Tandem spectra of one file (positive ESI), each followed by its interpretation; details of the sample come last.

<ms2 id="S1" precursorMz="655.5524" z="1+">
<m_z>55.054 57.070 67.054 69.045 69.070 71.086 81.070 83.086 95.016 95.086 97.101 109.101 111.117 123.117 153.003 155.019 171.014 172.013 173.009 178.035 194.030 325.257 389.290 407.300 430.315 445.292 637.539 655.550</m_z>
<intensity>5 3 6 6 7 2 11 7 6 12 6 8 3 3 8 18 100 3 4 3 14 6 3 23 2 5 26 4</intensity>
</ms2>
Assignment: Low-mass fragments fit 109.101 C8H13+, 97.101 C7H13+, 95.086 C7H11+, 83.086 C6H11+, 81.070 C6H9+, 69.070 C5H9+, 69.045 C3H5N2+, 67.054 C5H7+. No formula scored well. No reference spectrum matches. RT 13.8 min.

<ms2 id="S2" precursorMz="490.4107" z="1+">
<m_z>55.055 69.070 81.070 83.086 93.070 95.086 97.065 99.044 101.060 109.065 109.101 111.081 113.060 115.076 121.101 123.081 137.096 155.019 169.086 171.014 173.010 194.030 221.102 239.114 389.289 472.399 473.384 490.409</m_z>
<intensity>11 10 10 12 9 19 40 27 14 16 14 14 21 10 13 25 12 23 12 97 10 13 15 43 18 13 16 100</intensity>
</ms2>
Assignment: Losses from the precursor: NH3 to 473.384, H2O to 472.399. Low-mass fragments fit 115.076 C6H11O2+, 113.060 C6H9O2+, 111.081 C7H11O+, 109.101 C8H13+, 109.065 C7H9O+, 101.060 C5H9O2+, 99.044 C5H7O2+, 97.065 C6H9O+, 95.086 C7H11+, 93.070 C7H9+, 83.086 C6H11+, 81.070 C6H9+, 69.070 C5H9+, 55.055 C4H7+. No formula scored well. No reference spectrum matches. RT 13.7 min.

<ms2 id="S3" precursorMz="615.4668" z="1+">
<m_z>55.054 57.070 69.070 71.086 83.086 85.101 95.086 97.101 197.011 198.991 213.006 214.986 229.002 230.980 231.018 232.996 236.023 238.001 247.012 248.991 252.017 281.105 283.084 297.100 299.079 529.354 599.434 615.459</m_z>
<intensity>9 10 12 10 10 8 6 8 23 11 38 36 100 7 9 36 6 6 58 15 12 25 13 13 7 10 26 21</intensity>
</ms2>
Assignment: Low-mass fragments fit 97.101 C7H13+, 95.086 C7H11+, 85.101 C6H13+, 83.086 C6H11+, 71.086 C5H11+, 69.070 C5H9+, 57.070 C4H9+, 55.054 C4H7+. No formula scored well. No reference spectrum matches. RT 13.4 min.

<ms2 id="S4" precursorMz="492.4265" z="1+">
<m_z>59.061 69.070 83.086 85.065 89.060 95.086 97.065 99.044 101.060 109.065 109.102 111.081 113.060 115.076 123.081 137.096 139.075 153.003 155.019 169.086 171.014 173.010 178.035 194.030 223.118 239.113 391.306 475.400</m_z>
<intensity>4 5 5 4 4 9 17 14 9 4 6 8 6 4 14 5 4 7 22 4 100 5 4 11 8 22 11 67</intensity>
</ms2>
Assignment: Losses from the precursor: NH3 to 475.400. Low-mass fragments fit 113.060 C6H9O2+, 111.081 C7H11O+, 109.102 C8H13+, 101.060 C5H9O2+, 99.044 C5H7O2+, 97.065 C6H9O+, 95.086 C7H11+, 83.086 C6H11+. No formula scored well. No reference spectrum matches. RT 13.2 min.

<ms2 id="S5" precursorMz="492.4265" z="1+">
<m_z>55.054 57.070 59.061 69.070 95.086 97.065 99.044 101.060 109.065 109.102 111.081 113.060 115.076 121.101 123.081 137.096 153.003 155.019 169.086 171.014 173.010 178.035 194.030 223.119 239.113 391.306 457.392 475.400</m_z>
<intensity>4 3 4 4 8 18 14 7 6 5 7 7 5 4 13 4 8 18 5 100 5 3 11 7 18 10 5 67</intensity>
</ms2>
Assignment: Losses from the precursor: NH3 to 475.400. Low-mass fragments fit 113.060 C6H9O2+, 111.081 C7H11O+, 109.102 C8H13+, 109.065 C7H9O+, 101.060 C5H9O2+, 99.044 C5H7O2+, 97.065 C6H9O+, 95.086 C7H11+. No formula scored well. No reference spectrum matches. RT 13.6 min.

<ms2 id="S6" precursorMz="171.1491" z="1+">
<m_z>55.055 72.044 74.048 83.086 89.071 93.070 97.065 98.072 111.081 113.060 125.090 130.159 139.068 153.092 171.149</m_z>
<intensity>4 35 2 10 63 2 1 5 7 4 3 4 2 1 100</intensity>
<ion>"C4H7+ (loss of C5H12N2O)" "C3H6NO+ (loss of C6H13N)" "" "C6H11+ (loss of C3H8N2O)" "C3H9N2O+ (loss of C6H10)" "" "" "" "C7H11O+ (loss of C2H8N2)" "" "" "" "" "" "C9H19N2O+ precursor"</ion>
</ms2>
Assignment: Tentatively 3-Cyclohexyl-1,1-dimethylurea, CN(C)C(=O)NC1CCCCC1 (C9H18N2O, [M+H]+). Confidence 0.51. RT 13.4 min.
Chance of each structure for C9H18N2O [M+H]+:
3-Cyclohexyl-1,1-dimethylurea, CN(C)C(=O)NC1CCCCC1, p=51%
something else, p=49%

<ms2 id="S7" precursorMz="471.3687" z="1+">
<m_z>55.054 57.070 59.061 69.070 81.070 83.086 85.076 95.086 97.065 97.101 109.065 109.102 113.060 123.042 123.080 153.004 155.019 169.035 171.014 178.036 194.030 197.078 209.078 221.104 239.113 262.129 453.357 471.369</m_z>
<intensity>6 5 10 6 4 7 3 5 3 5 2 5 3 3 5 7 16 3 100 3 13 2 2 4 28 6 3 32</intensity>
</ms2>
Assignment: Low-mass fragments fit 97.101 C7H13+, 83.086 C6H11+, 69.070 C5H9+, 59.061 C2H7N2+, 55.054 C4H7+. No formula scored well. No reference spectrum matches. RT 13.1 min.

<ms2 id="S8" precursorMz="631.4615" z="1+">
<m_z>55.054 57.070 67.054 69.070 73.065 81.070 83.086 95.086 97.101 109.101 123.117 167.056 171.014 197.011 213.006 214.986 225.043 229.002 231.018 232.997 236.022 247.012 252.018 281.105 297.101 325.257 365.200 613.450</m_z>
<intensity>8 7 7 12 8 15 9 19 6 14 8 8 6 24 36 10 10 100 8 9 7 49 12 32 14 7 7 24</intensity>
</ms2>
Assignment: Losses from the precursor: H2O to 613.450. Low-mass fragments fit 109.101 C8H13+, 97.101 C7H13+, 95.086 C7H11+, 83.086 C6H11+, 81.070 C6H9+, 73.065 C4H9O+, 69.070 C5H9+, 67.054 C5H7+, 57.070 C4H9+, 55.054 C4H7+. No formula scored well. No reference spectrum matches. RT 13.8 min.

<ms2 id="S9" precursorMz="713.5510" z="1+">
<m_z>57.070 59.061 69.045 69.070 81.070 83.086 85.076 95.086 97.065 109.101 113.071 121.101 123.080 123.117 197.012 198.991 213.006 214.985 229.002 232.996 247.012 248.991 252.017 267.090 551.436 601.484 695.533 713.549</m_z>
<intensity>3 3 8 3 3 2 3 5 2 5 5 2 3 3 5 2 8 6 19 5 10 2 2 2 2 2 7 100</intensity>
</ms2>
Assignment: Low-mass fragments fit 113.071 C5H9N2O+, 109.101 C8H13+, 97.065 C6H9O+, 95.086 C7H11+, 85.076 C4H9N2+, 83.086 C6H11+, 81.070 C6H9+, 69.070 C5H9+, 69.045 C3H5N2+, 59.061 C2H7N2+, 57.070 C4H9+. No formula scored well. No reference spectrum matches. RT 13.4 min.

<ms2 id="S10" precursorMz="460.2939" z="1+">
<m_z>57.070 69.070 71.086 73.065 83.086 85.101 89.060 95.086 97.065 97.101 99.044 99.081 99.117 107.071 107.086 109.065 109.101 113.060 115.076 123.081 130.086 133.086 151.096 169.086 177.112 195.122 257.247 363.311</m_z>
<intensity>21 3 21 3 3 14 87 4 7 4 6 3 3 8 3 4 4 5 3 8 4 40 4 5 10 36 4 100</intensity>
<ion>"C4H9+" "" "C5H11+" "" "" "C6H13+" "C4H9O2+" "C7H11+" "C6H9O+" "" "C5H7O2+" "" "" "C4H11O3+" "" "" "" "C6H9O2+" "" "" "" "C6H13O3+" "" "C9H13O3+" "C8H17O4+" "C8H19O5+" "C16H33O2+" "C20H43O5+ (loss of H3NO3S)"</ion>
</ms2>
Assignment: Tentatively CCCCCCCCCCCCOCCOCCOCCOCCOS(=O)(=O)O or a related isomer (C20H42O8S, [M+NH4]+). Confidence 0.54. RT 13.8 min.
Chance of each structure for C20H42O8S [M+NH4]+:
CCCCCCCCCCCCOCCOCCOCCOCCOS(=O)(=O)O, p=54%
something else, p=46%

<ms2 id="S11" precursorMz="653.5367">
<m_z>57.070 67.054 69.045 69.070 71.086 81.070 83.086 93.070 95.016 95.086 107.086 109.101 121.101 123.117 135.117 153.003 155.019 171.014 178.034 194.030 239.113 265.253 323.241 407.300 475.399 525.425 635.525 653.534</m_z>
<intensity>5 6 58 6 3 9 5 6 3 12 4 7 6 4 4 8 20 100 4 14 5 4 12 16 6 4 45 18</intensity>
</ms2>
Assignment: Losses from the precursor: H2O to 635.525. Low-mass fragments fit 109.101 C8H13+, 95.086 C7H11+, 93.070 C7H9+, 81.070 C6H9+, 69.070 C5H9+, 69.045 C3H5N2+, 67.054 C5H7+. No formula scored well. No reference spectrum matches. RT 13.2 min.

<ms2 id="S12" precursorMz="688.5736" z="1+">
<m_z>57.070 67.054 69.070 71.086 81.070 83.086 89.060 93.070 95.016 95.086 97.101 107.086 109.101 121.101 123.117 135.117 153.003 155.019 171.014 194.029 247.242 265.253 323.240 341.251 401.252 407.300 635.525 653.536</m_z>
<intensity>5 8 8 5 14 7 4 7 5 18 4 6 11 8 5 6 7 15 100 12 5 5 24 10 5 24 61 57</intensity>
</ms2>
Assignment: Losses from the precursor: H2O + NH3 to 653.536. Low-mass fragments fit 109.101 C8H13+, 107.086 C8H11+, 95.086 C7H11+, 93.070 C7H9+, 83.086 C6H11+, 81.070 C6H9+, 69.070 C5H9+, 67.054 C5H7+. No formula scored well. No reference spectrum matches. RT 13.5 min.

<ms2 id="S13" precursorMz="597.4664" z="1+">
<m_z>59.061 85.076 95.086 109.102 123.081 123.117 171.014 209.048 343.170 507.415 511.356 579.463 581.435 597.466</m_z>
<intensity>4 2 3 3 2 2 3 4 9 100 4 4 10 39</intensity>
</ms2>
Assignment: Formula candidates: C34H65N2O4S+ (88% of fragment height). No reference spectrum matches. RT 13.2 min.

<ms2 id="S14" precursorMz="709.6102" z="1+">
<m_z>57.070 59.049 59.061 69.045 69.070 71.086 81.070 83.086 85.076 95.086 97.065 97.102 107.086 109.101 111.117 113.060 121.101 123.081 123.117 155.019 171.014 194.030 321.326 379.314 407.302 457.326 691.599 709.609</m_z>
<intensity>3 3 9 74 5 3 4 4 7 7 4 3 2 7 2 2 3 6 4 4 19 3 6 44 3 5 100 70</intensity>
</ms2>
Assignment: Losses from the precursor: H2O to 691.599. Low-mass fragments fit 109.101 C8H13+, 95.086 C7H11+, 85.076 C4H9N2+, 69.045 C3H5N2+, 59.061 C2H7N2+. No formula scored well. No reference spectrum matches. RT 13.3 min.

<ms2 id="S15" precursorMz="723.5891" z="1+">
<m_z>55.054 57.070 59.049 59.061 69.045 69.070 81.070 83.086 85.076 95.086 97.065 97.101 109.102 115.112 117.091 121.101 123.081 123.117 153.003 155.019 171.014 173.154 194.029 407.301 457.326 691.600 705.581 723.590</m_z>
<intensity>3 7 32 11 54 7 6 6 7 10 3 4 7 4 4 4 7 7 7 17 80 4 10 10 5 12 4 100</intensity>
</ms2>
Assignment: Low-mass fragments fit 117.091 C6H13O2+, 115.112 C7H15O+, 109.102 C8H13+, 97.101 C7H13+, 95.086 C7H11+, 85.076 C4H9N2+, 83.086 C6H11+, 81.070 C6H9+, 69.070 C5H9+, 69.045 C3H5N2+, 59.061 C2H7N2+, 59.049 C3H7O+, 57.070 C4H9+. No formula scored well. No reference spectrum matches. RT 13.6 min.

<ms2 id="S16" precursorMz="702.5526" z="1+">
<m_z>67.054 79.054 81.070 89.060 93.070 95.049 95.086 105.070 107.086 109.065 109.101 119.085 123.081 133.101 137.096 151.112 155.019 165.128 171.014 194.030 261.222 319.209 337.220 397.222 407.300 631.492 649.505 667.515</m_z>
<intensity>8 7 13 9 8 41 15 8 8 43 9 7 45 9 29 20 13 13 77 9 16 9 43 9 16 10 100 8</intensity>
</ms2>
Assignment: Low-mass fragments fit 165.128 C11H17O+, 151.112 C10H15O+, 137.096 C9H13O+, 133.101 C10H13+, 119.085 C9H11+, 109.101 C8H13+, 109.065 C7H9O+, 107.086 C8H11+, 105.070 C8H9+, 95.086 C7H11+, 95.049 C6H7O+, 93.070 C7H9+, 89.060 C4H9O2+, 81.070 C6H9+, 79.054 C6H7+, 67.054 C5H7+. No formula scored well. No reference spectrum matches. RT 13.1 min.

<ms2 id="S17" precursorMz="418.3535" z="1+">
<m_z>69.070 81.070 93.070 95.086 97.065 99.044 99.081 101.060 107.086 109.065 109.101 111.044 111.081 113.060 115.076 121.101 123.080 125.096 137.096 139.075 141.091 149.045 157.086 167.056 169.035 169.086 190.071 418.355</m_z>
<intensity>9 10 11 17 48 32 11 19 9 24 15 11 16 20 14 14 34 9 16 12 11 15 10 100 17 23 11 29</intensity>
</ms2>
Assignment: Low-mass fragments fit 157.086 C8H13O3+, 149.045 C5H9O5+, 141.091 C8H13O2+, 137.096 C9H13O+, 125.096 C8H13O+, 115.076 C6H11O2+, 113.060 C6H9O2+, 111.081 C7H11O+, 111.044 C6H7O2+, 109.101 C8H13+, 109.065 C7H9O+, 107.086 C8H11+, 101.060 C5H9O2+, 99.081 C6H11O+, 99.044 C5H7O2+, 97.065 C6H9O+, 95.086 C7H11+, 93.070 C7H9+, 81.070 C6H9+, 69.070 C5H9+. No formula scored well. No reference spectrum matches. RT 13.7 min.

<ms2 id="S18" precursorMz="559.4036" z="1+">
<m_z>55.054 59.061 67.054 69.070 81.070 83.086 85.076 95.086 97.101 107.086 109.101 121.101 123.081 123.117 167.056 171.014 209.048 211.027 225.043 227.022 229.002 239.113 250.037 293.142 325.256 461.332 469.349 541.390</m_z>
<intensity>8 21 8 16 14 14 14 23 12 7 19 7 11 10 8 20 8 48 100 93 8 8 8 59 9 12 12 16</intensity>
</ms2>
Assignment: Low-mass fragments fit 109.101 C8H13+, 107.086 C8H11+, 97.101 C7H13+, 95.086 C7H11+, 85.076 C4H9N2+, 83.086 C6H11+, 81.070 C6H9+, 69.070 C5H9+, 67.054 C5H7+, 59.061 C2H7N2+, 55.054 C4H7+. No formula scored well. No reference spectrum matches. RT 13.5 min.

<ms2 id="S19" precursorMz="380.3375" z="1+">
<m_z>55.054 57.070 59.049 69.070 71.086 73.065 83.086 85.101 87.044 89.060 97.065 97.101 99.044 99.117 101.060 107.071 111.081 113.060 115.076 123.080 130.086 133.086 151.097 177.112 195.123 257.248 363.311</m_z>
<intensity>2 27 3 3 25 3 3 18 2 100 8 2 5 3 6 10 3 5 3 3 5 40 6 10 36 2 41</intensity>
<ion>"" "C4H9+" "" "" "C5H11+" "" "" "C6H13+" "" "" "C6H9O+" "" "C5H7O2+" "" "C5H9O2+" "C4H11O3+" "" "C6H9O2+" "" "" "" "" "C6H15O4+" "" "C8H19O5+ (loss of C12H27N)" "" "C20H43O5+ (loss of NH3)"</ion>
</ms2>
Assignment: Likely 3,6,9,12-Tetraoxatetracosan-1-ol, CCCCCCCCCCCCOCCOCCOCCOCCO or a close isomer (C20H42O5, [M+NH4]+). Confidence 0.87. RT 13.7 min.
Chance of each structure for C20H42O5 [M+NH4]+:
3,6,9,12-Tetraoxatetracosan-1-ol, CCCCCCCCCCCCOCCOCCOCCOCCO, p=40%
2-[2-[2-[2-(3-methylundecoxy)ethoxy]ethoxy]ethoxy]ethanol, CCCCCCCCC(C)CCOCCOCCOCCOCCO, p=6%
something else, p=54%

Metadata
Mass spectrometer: Q Exactive
Method: positive mode, Q Exactive, MS2 DDA
Run type: pooled QC
Project: DOM LCMS Interlab Ring Trial - Lab 2
Repository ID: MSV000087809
